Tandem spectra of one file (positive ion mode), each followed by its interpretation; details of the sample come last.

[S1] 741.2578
minor (up to 15%):
85.029 [C4H5O2+], 120.002, 163.039 [C9H7O3+], 196.097, 203.053, 303.671, 351.142 [C16H24NaO7+], 369.151, 433.056, 440.437, 471.183, 561.195 [C26H34NaO12+ (C6H12O6 lost)], 579.204, 697.270, 723.245
major (over 15%):
513.195 [C22H34NaO12+], 531.205 [C22H36NaO13+], 741.258 [C32H46NaO18+ (precursor)]
Interpretation: Best ion formula, uncertain: C32H46NaO18+. (p = 0.81). Eluted at 4.5 min.

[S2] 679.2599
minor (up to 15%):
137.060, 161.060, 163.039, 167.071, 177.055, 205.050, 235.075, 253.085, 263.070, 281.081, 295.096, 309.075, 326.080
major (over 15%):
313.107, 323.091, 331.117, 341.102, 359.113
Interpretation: Candidate ion formulas, none certain: C33H43O15+, score 0.88. Top candidate: [M+H]+ of C33H42O15. Assuming C33H43O15+: fragments: 359.113 C19H19O7+, 341.102 C19H17O6+, 331.117 C18H19O6+, 323.091 C19H15O5+, 313.107 C18H17O5+, 281.081 C17H13O4+, 263.070 C17H11O3+, 167.071 C9H11O3+, 137.060 C8H9O2+. Eluted at 4.5 min.

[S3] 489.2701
minor (up to 15%):
81.071 [C6H9+], 85.029 [C4H5O2+], 99.045 [C5H7O2+], 109.029 [C6H5O2+], 127.039 [C6H7O3+], 137.060 [C8H9O2+], 151.112 [C10H15O+], 181.050 [C9H9O4+], 261.076 [C14H13O5+], 291.086, 295.154 [C16H23O5+ (C8H18O5 lost)], 313.166 [C16H25O6+ (C8H16O4 lost)]
major (over 15%):
123.117 [C9H15+], 153.055 [C8H9O3+], 163.039 [C9H7O3+], 169.122 [C10H17O2+], 187.133 [C10H19O3+], 331.175 [C16H27O7+ (C8H14O3 lost)]
Interpretation: Best ion formula, uncertain: C24H41O10+. (p = 0.71). Eluted at 4.5 min.

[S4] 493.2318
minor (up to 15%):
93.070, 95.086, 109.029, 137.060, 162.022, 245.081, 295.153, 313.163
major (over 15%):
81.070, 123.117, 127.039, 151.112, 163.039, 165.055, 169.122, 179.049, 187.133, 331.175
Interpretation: Fragments with one fitting formula: 127.039 C6H7O3+, 123.117 C9H15+, 109.029 C6H5O2+, 95.086 C7H11+, 93.070 C7H9+, 81.070 C6H9+. Eluted at 4.6 min.

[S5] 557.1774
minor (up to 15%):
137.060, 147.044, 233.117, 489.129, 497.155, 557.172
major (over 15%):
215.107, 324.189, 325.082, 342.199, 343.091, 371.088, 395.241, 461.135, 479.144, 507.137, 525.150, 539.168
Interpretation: Losses from the precursor: H2O to 539.168. Eluted at 4.8 min.

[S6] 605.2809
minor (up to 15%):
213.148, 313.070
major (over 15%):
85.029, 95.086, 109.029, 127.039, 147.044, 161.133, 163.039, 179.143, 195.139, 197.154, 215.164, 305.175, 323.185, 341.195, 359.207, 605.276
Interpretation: Fragments with one fitting formula: 161.133 C12H17+, 127.039 C6H7O3+, 109.029 C6H5O2+, 95.086 C7H11+, 85.029 C4H5O2+. Eluted at 4.9 min.

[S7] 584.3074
minor (up to 15%):
85.029 [C4H5O2+], 121.065 [C8H9O+], 165.091 [C10H13O2+], 194.117, 217.122 [C14H17O2+], 313.740, 326.152, 338.162 [C17H24NO6+]
major (over 15%):
133.065 [C9H9O+], 137.060 [C8H9O2+], 147.080 [C10H11O+], 151.075 [C9H11O2+], 163.074, 177.092 [C11H13O2+], 203.107 [C13H15O2+], 309.149 [C20H21O3+], 341.174, 359.187 [C21H27O5+]
Interpretation: Best ion formula, uncertain: C29H46NO11+. (p = 0.51). Eluted at 4.9 min.

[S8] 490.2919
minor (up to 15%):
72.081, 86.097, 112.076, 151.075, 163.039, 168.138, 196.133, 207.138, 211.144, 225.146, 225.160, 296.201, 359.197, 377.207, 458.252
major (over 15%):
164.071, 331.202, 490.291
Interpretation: Candidate ion formulas, none certain: C26H40N3O6+, score 0.41. Fragments with one fitting formula: 86.097 C5H12N+. Eluted at 4.9 min.

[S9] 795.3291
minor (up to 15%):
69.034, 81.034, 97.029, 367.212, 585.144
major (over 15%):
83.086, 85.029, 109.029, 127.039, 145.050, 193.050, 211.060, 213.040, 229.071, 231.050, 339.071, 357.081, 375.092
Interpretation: Fragments with one fitting formula: 127.039 C6H7O3+, 109.029 C6H5O2+, 97.029 C5H5O2+, 85.029 C4H5O2+, 83.086 C6H11+, 81.034 C5H5O+, 69.034 C4H5O+. Eluted at 5.1 min.

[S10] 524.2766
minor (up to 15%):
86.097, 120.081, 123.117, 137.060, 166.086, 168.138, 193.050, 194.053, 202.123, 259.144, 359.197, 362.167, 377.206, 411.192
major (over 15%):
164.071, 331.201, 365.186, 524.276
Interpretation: Fragments with one fitting formula: 123.117 C9H15+, 120.081 C8H10N+, 86.097 C5H12N+. Eluted at 5.1 min.

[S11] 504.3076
minor (up to 15%):
69.071 [C5H9+], 86.097 [C5H12N+], 109.101 [C8H13+], 119.086 [C9H11+], 127.039 [C6H7O3+], 135.117 [C10H15+], 164.071 [C9H10NO2+], 175.148 [C13H19+], 182.154 [C11H20NO+], 193.159 [C13H21O+], 210.149 [C12H20NO2+], 211.169 [C13H23O2+], 225.161 [C12H21N2O2+], 241.107 [C12H17O5+], 373.213 [C21H29N2O4+ (C6H13NO2 lost)], 391.222
major (over 15%):
345.218 [C20H29N2O3+ (C7H13NO3 lost)], 504.307 [C27H42N3O6+ (precursor)]
Interpretation: Ion C27H42N3O6+, likely [M+H]+ of C27H41N3O6; structure open. (p = 0.74). Eluted at 5.2 min.

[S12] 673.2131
minor (up to 15%):
97.029 [C5H5O2+], 127.040, 181.050 [C9H9O4+], 183.066, 191.070 [C11H11O3+], 243.102 [C15H15O3+], 271.096 [C16H15O4+], 275.128 [C16H19O4+], 285.112 [C17H17O4+], 301.107 [C17H17O5+], 303.123 [C17H19O5+], 307.081, 313.107 [C18H17O5+], 315.125, 331.117
major (over 15%):
163.039 [C9H7O3+], 257.117 [C16H17O3+], 325.091 [C15H17O8+]
Interpretation: Best ion formula, uncertain: C33H37O15+. (p = 0.81). Eluted at 5.2 min.

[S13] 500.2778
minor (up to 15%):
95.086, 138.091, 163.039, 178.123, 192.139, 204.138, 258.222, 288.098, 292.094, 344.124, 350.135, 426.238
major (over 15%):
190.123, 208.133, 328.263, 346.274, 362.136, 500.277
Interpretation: Candidate ion formulas, none certain: C25H43NO7P+, score 0.88. Top candidate: [M+H]+ of C25H42NO7P. Assuming C25H43NO7P+: peaks explained: 362.136 C15H25NO7P+, 346.274 C22H36NO2+, 328.263 C22H34NO+, 258.222 C18H28N+, 208.133 C12H18NO2+, 190.123 C12H16NO+, 178.123 C11H16NO+. Eluted at 5.5 min.

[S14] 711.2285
minor (up to 15%):
137.060 [C8H9O2+], 163.075, 175.076, 297.076, 323.092, 337.105, 365.101, 383.112, 473.156, 483.143, 501.156
major (over 15%):
519.165
Interpretation: Ion C35H36N4NaO11+, likely [M+Na]+ of C35H36N4O11; structure open. Likely class: Tetrapyrroles and derivatives. This ion alone may not settle the call. (p = 0.90). Eluted at 5.5 min.

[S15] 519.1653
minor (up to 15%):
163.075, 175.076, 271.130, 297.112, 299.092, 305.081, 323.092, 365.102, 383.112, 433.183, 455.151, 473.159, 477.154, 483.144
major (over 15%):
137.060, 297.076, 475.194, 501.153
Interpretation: Candidate ion formulas, none certain: C21H31N2O11S+, score 0.16. Eluted at 5.6 min.

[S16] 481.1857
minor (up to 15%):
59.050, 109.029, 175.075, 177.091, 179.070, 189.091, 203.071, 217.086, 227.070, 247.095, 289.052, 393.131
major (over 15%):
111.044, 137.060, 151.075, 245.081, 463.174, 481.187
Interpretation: Best ion formula, uncertain: C22H32NaO10+. The selected precursor is its M+2 isotope peak. (p = 0.63). Eluted at 5.6 min.

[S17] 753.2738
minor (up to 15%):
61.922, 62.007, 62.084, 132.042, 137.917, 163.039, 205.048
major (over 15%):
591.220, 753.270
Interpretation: Candidate ion formulas, none certain: C37H46NaO15+, score 0.38. Eluted at 5.7 min.

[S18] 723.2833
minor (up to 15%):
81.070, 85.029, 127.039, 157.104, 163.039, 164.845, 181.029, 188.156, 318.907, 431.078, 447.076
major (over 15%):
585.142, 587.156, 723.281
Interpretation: Candidate ion formulas, none certain: C30H47N2O18+, score 0.18. Eluted at 5.7 min.

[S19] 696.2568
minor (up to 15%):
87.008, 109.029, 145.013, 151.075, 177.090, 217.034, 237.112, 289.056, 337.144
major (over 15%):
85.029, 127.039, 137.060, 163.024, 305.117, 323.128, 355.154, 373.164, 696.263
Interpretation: Candidate ion formulas, none certain: C25H46NO21+, score 0.73. Assuming C25H46NO21+: main product ions: 373.164 C21H25O6+, 355.154 C21H23O5+, 337.144 C21H21O4+, 323.128 C20H19O4+, 305.117 C20H17O3+, 289.056 C11H13O9+, 237.112 C13H17O4+, 217.034 C8H9O7+, 163.024 C5H7O6+, 151.075 C9H11O2+, 145.013 C5H5O5+, 137.060 C8H9O2+, 127.039 C6H7O3+, 109.029 C6H5O2+, 87.008 C3H3O3+, 85.029 C4H5O2+. Eluted at 5.7 min.

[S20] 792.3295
minor (up to 15%):
85.029 [C4H5O2+], 95.086 [C7H11+], 145.050 [C6H9O4+], 193.050 [C10H9O4+], 209.045 [C10H9O5+], 213.039 [C9H9O6+], 229.070 [C10H13O6+], 231.051 [C9H11O7+], 339.071 [C15H15O9+], 567.135, 603.154
major (over 15%):
81.071 [C6H9+], 109.029 [C6H5O2+], 127.039 [C6H7O3+], 137.133 [C10H17+], 211.060 [C10H11O5+], 357.082 [C15H17O10+], 375.091 [C25H13NO3+•]
Interpretation: Best ion formula, uncertain: C35H54NO19+. (p = 0.58). Eluted at 5.7 min.

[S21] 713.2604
minor (up to 15%):
153.054, 163.039 [C9H7O3+], 189.091 [C12H13O2+], 271.097 [C16H15O4+], 309.112 [C19H17O4+], 338.116 [C20H18O5+•], 589.208 [C33H33O10+ (C7H8O2 lost)]
major (over 15%):
137.060 [C8H9O2+], 175.075 [C11H11O2+], 187.074, 233.081 [C13H13O4+], 310.121 [C19H18O4+•], 325.106, 337.107 [C20H17O5+], 491.167, 493.185, 667.255 [C39H39O10+ (CH2O2 lost)], 713.255 [C40H41O12+ (precursor)]
Interpretation: Best ion formula, uncertain: C40H41O12+. (p = 0.83). Eluted at 5.7 min.

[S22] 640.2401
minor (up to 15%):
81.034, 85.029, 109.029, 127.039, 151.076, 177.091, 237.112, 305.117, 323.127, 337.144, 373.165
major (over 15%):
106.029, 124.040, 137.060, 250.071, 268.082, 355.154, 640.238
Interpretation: Candidate ion formulas, none certain: C33H38NO12+, score 0.41. Fragments with one fitting formula: 127.039 C6H7O3+, 124.040 C6H6NO2+, 109.029 C6H5O2+. Eluted at 5.8 min.

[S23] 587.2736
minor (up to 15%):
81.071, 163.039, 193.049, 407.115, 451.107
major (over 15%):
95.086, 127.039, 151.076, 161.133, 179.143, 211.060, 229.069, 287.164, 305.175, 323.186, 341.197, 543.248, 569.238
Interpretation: Fragments with one fitting formula: 161.133 C12H17+, 127.039 C6H7O3+, 95.086 C7H11+, 81.071 C6H9+. Eluted at 5.8 min.

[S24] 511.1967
minor (up to 15%):
81.034 [C5H5O+], 81.071 [C6H9+], 85.029 [C4H5O2+], 123.045 [C7H7O2+], 135.044 [C8H7O2+], 135.080 [C9H11O+], 163.075 [C10H11O2+], 253.086, 289.053, 349.239, 355.154 [C21H23O5+ (C7H8O4 lost)], 475.173
major (over 15%):
137.060 [C8H9O2+], 151.075 [C9H11O2+], 271.096 [C16H15O4+], 275.200, 353.140 [C21H21O5+ (C7H10O4 lost)], 493.183
Interpretation: Best ion formula, uncertain: C28H31O9+. (p = 0.77). Eluted at 5.8 min.

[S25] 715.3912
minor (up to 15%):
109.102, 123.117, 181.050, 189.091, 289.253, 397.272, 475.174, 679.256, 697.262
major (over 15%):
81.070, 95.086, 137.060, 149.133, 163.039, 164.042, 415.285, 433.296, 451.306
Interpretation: Fragments with one fitting formula: 149.133 C11H17+, 123.117 C9H15+, 109.102 C8H13+, 95.086 C7H11+, 81.070 C6H9+. Eluted at 5.8 min.

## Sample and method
Organism or sample type: Forsythia
Acquired on: Orbitrap Fusion
Study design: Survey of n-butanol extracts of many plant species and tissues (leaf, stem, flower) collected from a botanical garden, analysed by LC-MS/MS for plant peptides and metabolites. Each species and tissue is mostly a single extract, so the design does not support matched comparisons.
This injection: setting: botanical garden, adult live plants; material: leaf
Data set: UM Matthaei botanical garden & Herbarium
Tags: Plant peptides
